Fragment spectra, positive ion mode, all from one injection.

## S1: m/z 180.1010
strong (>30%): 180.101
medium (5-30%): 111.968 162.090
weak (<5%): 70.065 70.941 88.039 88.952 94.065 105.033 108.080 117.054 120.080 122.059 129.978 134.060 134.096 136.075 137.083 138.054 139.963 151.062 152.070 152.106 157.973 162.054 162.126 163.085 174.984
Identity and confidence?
C10H14NO2+; most likely C10H13NO2 as [M+H]+. No structure assigned. It comes off at 1.1 min.
Peaks: 70.065 = C4H8N+ | 88.039 = C3H6NO2+ (loss of C7H8) | 94.065 = C6H8N+ (loss of C4H6O2) | 105.033 = C7H5O+ (loss of C3H9NO) | 108.080 = C7H10N+ (loss of C3H4O2) | 120.080 = C8H10N+ (loss of C2H4O2) | 122.059 = C7H8NO+ (loss of C3H6O) | 134.060 = C8H8NO+ (loss of C2H6O) | 134.096 = C9H12N+ (loss of CH2O2) | 136.075 = C8H10NO+ (loss of C2H4O) | 137.083 = C8H11NO+• | 138.054 = C7H8NO2+ (loss of C3H6) | 151.062 = C8H9NO2+• | 152.070 = C8H10NO2+ (loss of C2H4) | 152.106 = C9H14NO+ (loss of CO) | 162.090 = C10H12NO+ (loss of H2O) | 180.101 = C10H14NO2+ (precursor)

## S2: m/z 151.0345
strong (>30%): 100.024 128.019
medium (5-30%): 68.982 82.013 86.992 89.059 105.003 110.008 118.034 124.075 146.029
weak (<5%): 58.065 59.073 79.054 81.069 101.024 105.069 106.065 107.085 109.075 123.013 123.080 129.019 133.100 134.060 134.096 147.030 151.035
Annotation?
Likely magnesium adduct ion: MgC5H7N2O2+. A better scan would help confirm this. It comes off at 1.1 min.

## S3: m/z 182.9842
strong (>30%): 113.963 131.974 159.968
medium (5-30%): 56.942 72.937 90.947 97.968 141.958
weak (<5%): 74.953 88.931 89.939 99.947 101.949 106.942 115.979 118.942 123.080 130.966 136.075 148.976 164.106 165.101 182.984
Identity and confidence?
Reads as inorganic or metal-containing ion. It comes off at 1.1 min.

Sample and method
Source given for the study: environmental samples
Sample: method: laboratory 30; material: algae extract; extract: PPL solid-phase extraction
Study: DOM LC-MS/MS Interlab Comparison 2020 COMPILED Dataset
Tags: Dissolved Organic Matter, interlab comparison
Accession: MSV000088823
